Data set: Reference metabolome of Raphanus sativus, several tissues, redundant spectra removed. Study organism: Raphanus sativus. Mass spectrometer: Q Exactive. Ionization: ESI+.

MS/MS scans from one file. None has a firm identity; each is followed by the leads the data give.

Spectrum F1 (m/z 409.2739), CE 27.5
67.055 29 = C5H7+ | 79.055 28 = C6H7+ | 81.071 48 = C6H9+ | 91.055 41 = C7H7+ | 93.071 39 = C7H9+ | 95.050 53 = C6H7O+
95.086 33 = C7H11+ | 105.070 100 = C8H9+ | 107.086 32 = C8H11+ | 109.065 31 = C7H9O+ | 119.086 61 = C9H11+ | 145.101 37 = C11H13+
147.117 44 = C11H15+ | 165.127 29 = C11H17O+ | 175.112 25 = C12H15O+ | 221.154 34 = C14H21O2+ | 317.248 40 = C21H33O2+ | 409.280 30 = C27H37O3+ precursor
Likely formula C27H36O3 ([M+H]+, ion C27H37O3+).
Chance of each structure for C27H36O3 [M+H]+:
Apo-10'-violaxanthal, CC(C=CC=O)=CC=CC=C(C)C=CC=C(C)C=CC12OC1(C)CC(O)CC2(C)C: 22%
CC(C=CC=O)=CC=CC=C(C)C=CC=C(C)C1C=C2C(C)(C)CC(O)CC2(C)O1 (in silico): 5%
CC(=O)CCCC(C)(C)C(=O)C=CC(C)=CC=CC(C)=CC=CC=C(C)C=CC=O: 3%
not listed: 70%

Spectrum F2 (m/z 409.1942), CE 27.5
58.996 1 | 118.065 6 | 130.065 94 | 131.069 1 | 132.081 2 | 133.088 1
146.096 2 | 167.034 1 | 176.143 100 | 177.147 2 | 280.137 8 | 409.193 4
Formula candidates: C24H29N2O2S+ (83% of fragment height). If right, neutral C24H28N2O2S, [M+H]+. If C24H29N2O2S+: peaks explained: 280.137 C15H22NO2S+, 176.143 C12H18N+, 130.065 C9H8N+, 118.065 C8H8N+.

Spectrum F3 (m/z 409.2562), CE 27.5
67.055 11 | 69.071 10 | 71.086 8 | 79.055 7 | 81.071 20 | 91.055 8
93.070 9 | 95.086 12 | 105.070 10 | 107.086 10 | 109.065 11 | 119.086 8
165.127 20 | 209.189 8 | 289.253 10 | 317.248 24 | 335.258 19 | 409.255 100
Small ions: 165.127 C11H17O+, 119.086 C9H11+, 109.065 C7H9O+, 107.086 C8H11+, 105.070 C8H9+, 95.086 C7H11+, 93.070 C7H9+, 91.055 C7H7+, 79.055 C6H7+.
